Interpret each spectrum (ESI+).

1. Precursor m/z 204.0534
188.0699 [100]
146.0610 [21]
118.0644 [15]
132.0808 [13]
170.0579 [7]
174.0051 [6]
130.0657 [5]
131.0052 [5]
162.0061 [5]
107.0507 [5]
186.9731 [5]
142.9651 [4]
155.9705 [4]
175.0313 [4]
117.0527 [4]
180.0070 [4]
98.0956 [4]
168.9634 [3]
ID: Reads as calcium adduct ion (CaC6H14NO4+). Estimated probability 0.66. Elutes at 1.1 min.

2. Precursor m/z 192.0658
146.0599 [100] C9H8NO+
192.0658 [35] C10H10NO3+ precursor
174.0555 [31] C10H8NO2+
128.0492 [12] C9H6N+
147.0614 [10]
135.0424 [5]
175.0563 [4]
113.0590 [3]
123.9655 [3]
157.0742 [2]
93.0688 [2]
167.9699 [2]
ID: Likely (2-oxo-2,3-dihydro-1H-indol-3-yl)acetic acid, O=C(O)CC1C(O)=Nc2ccccc21 (C10H9NO3, [M+H]+). Class: Indoles and derivatives. Estimated probability 0.78. Elutes at 2.1 min.
Ranked candidates for C10H9NO3 [M+H]+: (2-oxo-2,3-dihydro-1H-indol-3-yl)acetic acid, O=C(O)CC1C(O)=Nc2ccccc21: 0.78 | 4-hydroxy-1,2-dihydroquinoline-2-carboxylic acid, O=C(O)C1C=C(O)c2ccccc2N1: 0.03 | something else: 0.19

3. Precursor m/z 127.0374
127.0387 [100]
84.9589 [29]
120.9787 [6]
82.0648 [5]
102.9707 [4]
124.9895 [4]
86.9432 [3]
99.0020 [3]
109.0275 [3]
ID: Likely inorganic or metal-containing ion. Estimated probability 0.80. Elutes at 0.7 min.

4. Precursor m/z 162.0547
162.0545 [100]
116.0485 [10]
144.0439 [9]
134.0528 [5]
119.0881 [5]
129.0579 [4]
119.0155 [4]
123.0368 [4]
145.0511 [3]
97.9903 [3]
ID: Ion formula C9H8NO2+; adduct and structure open. Possibly formed in the source. Elutes at 1.4 min.

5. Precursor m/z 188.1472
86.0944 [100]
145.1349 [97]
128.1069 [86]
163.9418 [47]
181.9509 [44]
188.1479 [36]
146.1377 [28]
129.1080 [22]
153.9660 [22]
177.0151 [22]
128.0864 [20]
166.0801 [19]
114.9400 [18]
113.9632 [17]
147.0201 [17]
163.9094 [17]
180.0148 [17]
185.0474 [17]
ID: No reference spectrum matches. No confident formula. Elutes at 0.8 min.

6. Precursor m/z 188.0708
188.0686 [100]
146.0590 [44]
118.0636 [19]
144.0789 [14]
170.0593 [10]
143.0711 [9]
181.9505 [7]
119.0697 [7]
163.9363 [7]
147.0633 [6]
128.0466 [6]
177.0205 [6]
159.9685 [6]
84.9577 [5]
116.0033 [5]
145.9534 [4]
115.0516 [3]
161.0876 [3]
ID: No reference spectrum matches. No confident formula. Neutral losses: H2O to 170.0593, C2H2O to 146.0590. Elutes at 0.9 min.

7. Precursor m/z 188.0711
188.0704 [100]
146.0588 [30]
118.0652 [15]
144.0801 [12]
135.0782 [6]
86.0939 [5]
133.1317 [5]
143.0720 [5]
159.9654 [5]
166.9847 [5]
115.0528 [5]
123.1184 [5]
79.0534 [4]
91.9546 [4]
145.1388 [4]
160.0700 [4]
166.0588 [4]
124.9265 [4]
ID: Ion formula C11H10NO2+; adduct and structure open. Elutes at 0.9 min.

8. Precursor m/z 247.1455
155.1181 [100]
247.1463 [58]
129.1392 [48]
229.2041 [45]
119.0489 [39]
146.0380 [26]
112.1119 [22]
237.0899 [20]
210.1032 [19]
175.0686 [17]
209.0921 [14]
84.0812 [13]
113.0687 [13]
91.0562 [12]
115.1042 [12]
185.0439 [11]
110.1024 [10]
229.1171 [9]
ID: Best ion formula, uncertain: C14H19N2O2+. This scan alone may not settle the call. Elutes at 2.5 min.

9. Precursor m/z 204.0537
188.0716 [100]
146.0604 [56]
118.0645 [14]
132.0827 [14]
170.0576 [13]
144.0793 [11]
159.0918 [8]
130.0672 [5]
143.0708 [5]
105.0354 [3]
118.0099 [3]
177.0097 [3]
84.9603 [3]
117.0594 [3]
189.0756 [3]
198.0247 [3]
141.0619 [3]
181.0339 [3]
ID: Reads as calcium adduct ion (CaC6H14NO4+). Estimated probability 0.66. Elutes at 1.0 min.

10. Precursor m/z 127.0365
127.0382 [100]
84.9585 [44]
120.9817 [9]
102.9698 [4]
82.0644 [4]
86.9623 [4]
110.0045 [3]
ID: Likely inorganic or metal-containing ion. Estimated probability 0.80. Elutes at 1.4 min.

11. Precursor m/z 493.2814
493.2815 [100] C28H37N4O4+ precursor
265.0861 [15] C17H13O3+
251.0710 [5] C16H11O3+
155.1168 [4] C8H15N2O+
464.2540 [4] C27H34N3O4+
229.2016 [4] C11H25N4O+
266.0891 [4]
476.2562 [3] C28H34N3O4+
129.1364 [2]
291.0728 [1]
119.0469 [1]
240.1733 [1] C17H22N+
348.1588 [1] C22H22NO3+
253.0866 [1] C16H13O3+
224.0807 [1] C13H10N3O+
465.2514 [1] C26H33N4O4+
98.0958 [1] C6H12N+
419.1933 [1] C25H27N2O4+
ID: Tentatively O=C1CC2NCCCNCCCCN(CCCN1)C(=O)C1c3c(cccc32)OC1c1ccc(O)cc1 or a related isomer (C28H36N4O4, [M+H]+). Estimated probability 0.51. Elutes at 2.4 min.
Ranked candidates for C28H36N4O4 [M+H]+: O=C1C2c3cc(ccc3OC2c2ccc(O)cc2)C2CC(O)=NCCCN1CCCCNCCCN2: 0.27 | O=C1CC2NCCCNCCCCN(CCCN1)C(=O)C=Cc1ccc(O)c(c1)Oc1ccc2cc1: 0.15 | O=C1CC2NCCCNCCCCN(CCCN1)C(=O)C1c3c(cccc32)OC1c1ccc(O)cc1: 0.14 | something else: 0.44

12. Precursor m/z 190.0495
162.0546 [100] C9H8NO2+
190.0487 [37] C10H8NO3+ precursor
163.0559 [14]
159.0334 [8]
167.9819 [8]
117.0521 [7]
84.9579 [5]
163.0274 [5]
116.0481 [5]
120.9476 [4]
136.0873 [4]
153.0908 [4]
88.9523 [4]
ID: [M+H]+ of C10H7NO3; best candidate, uncertain: Kynurenic acid, O=C(O)c1cc(=O)c2ccccc2[nH]1. Class: Quinolines and derivatives. Estimated probability 0.53. Elutes at 1.5 min.
Ranked candidates for C10H7NO3 [M+H]+: Kynurenic acid, O=C(O)c1cc(=O)c2ccccc2[nH]1: 0.53 | 8-hydroxy-2-quinolinecarboxylic acid, O=C(O)c1ccc2cccc(O)c2n1: 0.05 | something else: 0.42

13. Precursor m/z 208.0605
162.0550 [100] C9H8NO2+
190.0515 [33] C10H8NO3+
208.0590 [17] C10H10NO4+ precursor
191.0529 [6]
163.0568 [5]
162.0142 [4]
144.0427 [3]
195.0342 [3]
116.0494 [3]
81.0317 [3]
134.0596 [3]
188.0592 [3]
174.0056 [2]
117.0562 [2]
136.0743 [2]
189.0315 [2]
203.0595 [2]
148.0181 [2]
ID: Ion C10H10NO4+, likely [M+H]+ of C10H9NO4; structure open. This scan alone may not settle the call. Estimated probability 0.88. Elutes at 1.4 min.

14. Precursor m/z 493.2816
493.2814 [100] C28H37N4O4+ precursor
265.0859 [14] C17H13O3+
251.0725 [6]
155.1176 [4] C8H15N2O+
229.2016 [4] C11H25N4O+
240.1714 [4] C12H22N3O2+
464.2553 [4] C27H34N3O4+
129.1400 [3] C7H17N2+
266.0904 [3]
476.2527 [2] C28H34N3O4+
119.0494 [2] C8H7O+
214.1893 [2]
465.2552 [2]
252.0740 [2]
419.2007 [2]
120.0555 [2] C6H6N3+
98.0980 [1]
171.1465 [1]
ID: Tentatively O=C1CC2NCCCNCCCCN(CCCN1)C(=O)C1c3c(cccc32)OC1c1ccc(O)cc1 or a related isomer (C28H36N4O4, [M+H]+). Estimated probability 0.51. Elutes at 2.4 min.
Ranked candidates for C28H36N4O4 [M+H]+: O=C1C2c3cc(ccc3OC2c2ccc(O)cc2)C2CC(O)=NCCCN1CCCCNCCCN2: 0.27 | O=C1CC2NCCCNCCCCN(CCCN1)C(=O)C=Cc1ccc(O)c(c1)Oc1ccc2cc1: 0.15 | O=C1CC2NCCCNCCCCN(CCCN1)C(=O)C1c3c(cccc32)OC1c1ccc(O)cc1: 0.14 | something else: 0.44

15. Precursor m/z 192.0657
146.0594 [100] C9H8NO+
174.0548 [35] C10H8NO2+
192.0656 [22] C10H10NO3+ precursor
147.0634 [8]
128.0493 [5] C9H6N+
132.0427 [4]
175.0600 [4]
ID: Likely (2-oxo-2,3-dihydro-1H-indol-3-yl)acetic acid, O=C(O)CC1C(O)=Nc2ccccc21 (C10H9NO3, [M+H]+). Class: Indoles and derivatives. Estimated probability 0.78. Elutes at 2.1 min.
Ranked candidates for C10H9NO3 [M+H]+: (2-oxo-2,3-dihydro-1H-indol-3-yl)acetic acid, O=C(O)CC1C(O)=Nc2ccccc21: 0.78 | 4-hydroxy-1,2-dihydroquinoline-2-carboxylic acid, O=C(O)C1C=C(O)c2ccccc2N1: 0.03 | something else: 0.19

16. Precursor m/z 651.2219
337.1046 [100]
338.1076 [23]
518.0182 [10]
269.9802 [10]
486.8999 [10]
370.8793 [9]
137.9800 [8]
448.9702 [8]
326.0475 [7]
452.0469 [7]
345.0267 [7] C16H9O9+
250.0916 [6]
335.9971 [6]
355.0573 [6]
490.1844 [6]
364.0043 [6]
509.4756 [6]
117.0515 [5]
ID: Likely Diethylene glycol dibenzoate, O=C(OCCOCCOC(=O)c1ccccc1)c1ccccc1 (C18H18O5, [2M+Na]+). Another ion of the same compound would help confirm this. Estimated probability 0.80. Elutes at 1.2 min.

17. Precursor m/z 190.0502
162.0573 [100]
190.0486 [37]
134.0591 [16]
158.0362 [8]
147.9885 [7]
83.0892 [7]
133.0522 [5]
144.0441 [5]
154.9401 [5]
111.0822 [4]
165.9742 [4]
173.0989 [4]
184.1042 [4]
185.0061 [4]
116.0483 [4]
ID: Ion formula C10H8NO3+; adduct and structure open. This scan alone may not settle the call. Elutes at 1.5 min.

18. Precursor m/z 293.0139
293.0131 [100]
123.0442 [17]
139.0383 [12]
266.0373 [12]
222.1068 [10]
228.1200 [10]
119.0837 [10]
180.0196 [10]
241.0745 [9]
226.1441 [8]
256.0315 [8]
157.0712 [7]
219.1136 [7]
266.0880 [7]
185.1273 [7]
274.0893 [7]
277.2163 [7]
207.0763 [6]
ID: Best ion formula, uncertain: C9H10N4NaO2S2+. This scan alone may not settle the call. Elutes at 2.2 min.

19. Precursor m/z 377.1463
377.1445 [100] C17H21N4O6+ precursor
243.0889 [37] C12H11N4O2+
172.0877 [8] C10H10N3+
216.0778 [8] C11H10N3O2+
244.0887 [5] C16H10N3+
215.1262 [4]
295.2149 [4]
189.0125 [3]
198.0638 [3]
229.1176 [3] C10H17N2O4+
205.8810 [3]
286.9318 [3]
154.9395 [3]
95.0538 [3]
200.0789 [3]
274.2252 [3]
281.0303 [3]
359.2160 [3]
ID: [M+H]+ of C17H20N4O6; best candidate, uncertain: Riboflavin, Cc1cc2nc3c(=O)[nH]c(=O)nc-3n(CC(O)C(O)C(O)CO)c2cc1C. Class: Pteridines and derivatives. Estimated probability 0.56. Elutes at 2.3 min.
Ranked candidates for C17H20N4O6 [M+H]+: Riboflavin, Cc1cc2nc3c(=O)[nH]c(=O)nc-3n(CC(O)C(O)C(O)CO)c2cc1C: 0.56 | Cc1ccc2c(nc3c(=O)[nH]c(=O)nc-3n2CC(O)C(O)C(O)CO)c1C: 0.11 | Cc1cc2nc3c(=O)n(O)c(=O)nc-3n(CC(O)C(O)CCO)c2cc1C (in silico): 0.03 | something else: 0.30

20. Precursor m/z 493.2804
493.2796 [100] C28H37N4O4+ precursor
265.0873 [42] C17H13O3+
275.1718 [16] C11H23N4O4+
348.1233 [13] C21H18NO4+
251.0694 [12] C16H11O3+
323.0464 [11]
375.2349 [11] C26H31O2+
291.0750 [9] C17H11N2O3+
329.3382 [9]
455.9000 [9]
229.1934 [8] C17H25+
293.1416 [8]
146.0436 [8]
313.1045 [8]
218.0690 [8]
415.4970 [8]
155.1145 [7]
351.6856 [7]
ID: Ion C28H37N4O4+, likely [M+H]+ of C28H36N4O4; structure open. This scan alone may not settle the call. Estimated probability 0.78. Elutes at 2.3 min.
Ranked candidates for C28H36N4O4 [M+H]+: O=C1C2c3cc(ccc3OC2c2ccc(O)cc2)C2CC(O)=NCCCN1CCCCNCCCN2: 0.30 | O=C1CC2NCCCNCCCCN(CCCN1)C(=O)C1c3c(cccc32)OC1c1ccc(O)cc1: 0.09 | O=C1CC2NCCCNCCCCN(CCCN1)C(=O)C=Cc1ccc(O)c(c1)Oc1ccc2cc1: 0.04 | something else: 0.57

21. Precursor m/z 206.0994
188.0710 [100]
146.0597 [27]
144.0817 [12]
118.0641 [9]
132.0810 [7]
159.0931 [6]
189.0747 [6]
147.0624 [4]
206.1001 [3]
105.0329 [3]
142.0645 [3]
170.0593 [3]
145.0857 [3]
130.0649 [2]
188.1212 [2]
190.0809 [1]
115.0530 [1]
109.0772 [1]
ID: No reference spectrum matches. No confident formula. By mass alone: 144.0817 C10H10N+, 132.0810 C9H10N+. Elutes at 0.9 min.

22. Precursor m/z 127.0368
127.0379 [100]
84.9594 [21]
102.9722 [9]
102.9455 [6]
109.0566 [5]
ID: Likely inorganic or metal-containing ion. This scan alone may not settle the call. Estimated probability 0.62. Elutes at 1.9 min.

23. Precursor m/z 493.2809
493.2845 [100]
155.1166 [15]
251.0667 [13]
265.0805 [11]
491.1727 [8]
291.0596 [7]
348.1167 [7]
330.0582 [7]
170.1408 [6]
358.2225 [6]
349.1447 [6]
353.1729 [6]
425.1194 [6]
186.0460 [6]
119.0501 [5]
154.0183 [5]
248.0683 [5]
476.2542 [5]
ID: Ion formula C28H37N4O4+; adduct and structure open. This scan alone may not settle the call. Elutes at 2.4 min.

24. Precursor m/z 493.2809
493.2802 [100] C28H37N4O4+ precursor
265.0868 [14] C17H13O3+
129.1379 [6] C7H17N2+
251.0663 [5]
120.0555 [5] C6H6N3+
266.0862 [5]
464.2517 [4] C27H34N3O4+
312.0663 [4]
119.0489 [3] C8H7O+
476.2510 [3] C28H34N3O4+
214.1967 [3]
219.0852 [2]
198.1556 [2]
419.1934 [2] C25H27N2O4+
229.1994 [2]
199.1494 [2] C15H19+
133.0314 [2]
395.0471 [2]
ID: Tentatively O=C1C2c3cc(ccc3OC2c2ccc(O)cc2)C2CC(O)=NCCCN1CCCCNCCCN2 or a related isomer (C28H36N4O4, [M+H]+). This scan alone may not settle the call. Estimated probability 0.51. Elutes at 2.4 min.
Ranked candidates for C28H36N4O4 [M+H]+: O=C1C2c3cc(ccc3OC2c2ccc(O)cc2)C2CC(O)=NCCCN1CCCCNCCCN2: 0.38 | O=C1CC2NCCCNCCCCN(CCCN1)C(=O)C1c3c(cccc32)OC1c1ccc(O)cc1: 0.11 | O=C1CC2NCCCNCCCCN(CCCN1)C(=O)C=Cc1ccc(O)c(c1)Oc1ccc2cc1: 0.05 | something else: 0.46

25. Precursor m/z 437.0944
230.0406 [100]
231.0472 [20]
282.0274 [15]
257.0645 [8]
354.7627 [8]
289.0509 [7]
98.0204 [7] C2H5NNaO2+
209.0405 [6]
220.0484 [6]
273.0280 [6]
373.9668 [6]
89.0583 [5]
234.0483 [5]
349.0733 [5] C20H13O6+
392.0313 [5]
232.0443 [5]
200.0083 [5]
224.0576 [5]
ID: Best ion formula, uncertain: C20H18N2NaO8+. This scan alone may not settle the call. Estimated probability 0.86. Elutes at 1.5 min.

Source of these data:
Organism or sample type: Homo sapiens
Instrument: impact
Study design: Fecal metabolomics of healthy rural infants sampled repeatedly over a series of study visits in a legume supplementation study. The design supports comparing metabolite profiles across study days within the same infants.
Sample: extract: ethanol-water (9:1); clinical group: healthy; time: day 24; material: feces; method: C18 reverse phase, ESI positive, Maxis Impact HD
Data set: Malawi Legume Study
